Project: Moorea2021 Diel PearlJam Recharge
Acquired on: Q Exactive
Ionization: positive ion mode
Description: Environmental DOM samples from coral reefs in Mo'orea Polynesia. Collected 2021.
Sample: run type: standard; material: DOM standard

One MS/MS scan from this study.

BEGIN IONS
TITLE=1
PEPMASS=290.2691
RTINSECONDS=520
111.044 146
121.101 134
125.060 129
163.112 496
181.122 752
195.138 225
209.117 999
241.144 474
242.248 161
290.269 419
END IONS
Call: Composition C16H36NO3+; not identified further. A better scan would help confirm this. Some main peaks are unassigned, so the spectrum may be mixed.
